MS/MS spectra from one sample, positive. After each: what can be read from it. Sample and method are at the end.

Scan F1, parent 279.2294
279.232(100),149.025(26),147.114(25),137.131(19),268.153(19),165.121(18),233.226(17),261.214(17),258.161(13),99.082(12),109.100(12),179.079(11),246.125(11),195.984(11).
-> The ion is C18H31O2+. This scan alone may not settle the call. Retention time: 490 s.

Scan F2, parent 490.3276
490.328(100) = C25H49NO6P+ (precursor),318.312(18) = C22H40N+,336.322(10) = C22H42NO+,319.314(5),416.290(3) = C22H43NO4P+ (loss of C3H6O2),198.052(3),339.290(3),123.114(2),155.008(2) = C3H8O5P+,472.314(2) = C25H47NO5P+ (loss of H2O),173.020(2),337.320(2),487.328(2),142.023(2).
-> A weak lead: LPE O-20:3, C25H48NO6P, [M+H]+. (p = 0.58). Retention time: 493 s.

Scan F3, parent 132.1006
86.096(100) = C5H12N+ (loss of CH2O2),132.099(86) = C6H14NO2+ (precursor),111.019(21),113.962(9),112.016(7),129.028(7),101.010(7),88.005(6),98.015(6),102.009(5),115.965(5),90.947(4),109.011(4).
-> [M+H]+ of C6H13NO2; a weak lead is Leucine, CC(C)CC(N)C(=O)O or something close to it. Likely class: Carboxylic acids and derivatives. This scan alone may not settle the call. (p = 0.51). Retention time: 499 s.
Structure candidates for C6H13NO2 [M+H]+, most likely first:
  Leucine, CC(C)CC(N)C(=O)O: 51%
  Isoleucine, CCC(C)C(N)C(=O)O: 6%
  something else: 43%

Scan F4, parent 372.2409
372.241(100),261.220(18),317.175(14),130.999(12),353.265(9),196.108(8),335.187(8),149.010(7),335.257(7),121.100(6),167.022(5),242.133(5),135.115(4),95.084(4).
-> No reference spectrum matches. No confident formula. Low-mass fragments fit 121.100 C9H13+. Retention time: 505 s.

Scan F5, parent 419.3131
419.311(100) = C26H43O4+ (precursor),373.275(98),309.255(95) = C23H33+,355.261(87) = C24H35O2+ (loss of C2H8O2),337.251(37) = C24H33O+ (loss of C2H10O3),383.291(36) = C26H39O2+ (loss of 2 H2O),310.259(32),374.277(28),215.179(27) = C16H23+,145.099(24) = C11H13+,199.147(22) = C15H19+,356.265(21),187.145(21) = C14H19+,171.117(17) = C13H15+.
-> C26H43O4+; most likely C26H42O4 as [M+H]+. No structure assigned. Likely class: Steroids and steroid derivatives. (p = 0.92). Retention time: 486 s.
Structure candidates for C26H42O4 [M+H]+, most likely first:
  CCOC(=O)CCC(C)C1CCC2C3CCC4CC(O)CCC4(C)C3CC(=O)C12C (in silico): 10%
  something else: 90%

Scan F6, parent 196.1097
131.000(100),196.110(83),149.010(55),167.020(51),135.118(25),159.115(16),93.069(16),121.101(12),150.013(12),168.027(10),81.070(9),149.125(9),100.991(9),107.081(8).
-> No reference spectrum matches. No confident formula. Low-mass fragments fit 121.101 C9H13+, 93.069 C7H9+, 81.070 C6H9+. Retention time: 505 s.

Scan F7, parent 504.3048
504.305(100) = C23H48NNaO7P+ (precursor),461.262(71) = C21H43NaO7P+ (loss of C2H5N),501.316(39),502.316(18),462.261(16),443.251(14) = C21H41NaO6P+ (loss of C2H7NO),341.303(13) = C21H41O3+,367.321(8),485.346(8),104.106(7) = C5H14NO+,444.262(6),195.004(4),163.113(4),361.266(4).
-> A weak lead: LPE 18:0, C23H48NO7P, [M+Na]+. This scan alone may not settle the call. (p = 0.69). Retention time: 503 s.

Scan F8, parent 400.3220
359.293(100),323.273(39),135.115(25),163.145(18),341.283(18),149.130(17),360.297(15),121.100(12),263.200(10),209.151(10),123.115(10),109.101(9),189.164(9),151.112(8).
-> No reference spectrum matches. Formula candidates: C23H46NO2S+, score 0.34; C26H42NO2+, score 0.28. Low-mass fragments fit 121.100 C9H13+, 109.101 C8H13+. Retention time: 485 s.

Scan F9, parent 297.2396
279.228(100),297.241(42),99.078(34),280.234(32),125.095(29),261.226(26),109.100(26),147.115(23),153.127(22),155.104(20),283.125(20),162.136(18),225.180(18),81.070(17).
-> Ion formula probably C18H33O3+. Retention time: 490 s.

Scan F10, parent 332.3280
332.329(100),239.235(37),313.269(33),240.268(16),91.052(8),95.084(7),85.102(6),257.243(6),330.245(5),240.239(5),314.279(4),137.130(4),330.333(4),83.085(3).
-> Ion formula probably C23H42N+. Retention time: 490 s.

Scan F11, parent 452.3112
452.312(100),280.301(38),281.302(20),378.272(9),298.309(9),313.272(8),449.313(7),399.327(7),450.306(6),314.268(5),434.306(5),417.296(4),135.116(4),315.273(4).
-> Ion formula probably C22H47NO6P+. This scan alone may not settle the call. Retention time: 484 s.

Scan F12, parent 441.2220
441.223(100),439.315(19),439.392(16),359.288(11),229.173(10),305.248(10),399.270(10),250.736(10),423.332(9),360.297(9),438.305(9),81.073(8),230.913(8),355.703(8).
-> Ion formula probably C24H34NaO6+. This scan alone may not settle the call. Retention time: 484 s.

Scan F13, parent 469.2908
155.009(100) = C3H8O5P+,428.213(78),469.289(51) = C22H46O8P+ (precursor),229.044(39) = C6H14O7P+,173.019(29) = C3H10O6P+,429.215(18),446.225(18),98.984(18) = H4O4P+,291.198(10),230.048(10),395.255(8) = C19H40O6P+ (loss of C3H6O2),297.280(8),430.217(7),309.207(6).
-> A weak lead: LPG O-16:1, C22H45O8P, [M+H]+. This scan alone may not settle the call. (p = 0.54). Retention time: 496 s.

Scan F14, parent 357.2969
265.251(100) = C18H33O+ (loss of C3H8O3),339.287(44) = C21H39O3+ (loss of H2O),266.253(34),135.115(25) = C10H15+,247.239(24) = C18H31+,95.084(20) = C7H11+,81.071(16),357.299(15) = C21H41O4+ (precursor),163.146(13) = C12H19+,93.069(11) = C7H9+,83.088(11),340.291(10),295.221(10),121.100(10) = C9H13+.
-> The ion is C21H41O4+. (p = 0.98). Retention time: 494 s.

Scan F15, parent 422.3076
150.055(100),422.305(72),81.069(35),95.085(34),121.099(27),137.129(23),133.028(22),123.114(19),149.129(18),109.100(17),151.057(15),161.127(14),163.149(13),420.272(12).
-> Ion formula probably C25H44NO2S+. Retention time: 505 s.

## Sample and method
Organism: Mus musculus
Acquired on: maXis
Preparation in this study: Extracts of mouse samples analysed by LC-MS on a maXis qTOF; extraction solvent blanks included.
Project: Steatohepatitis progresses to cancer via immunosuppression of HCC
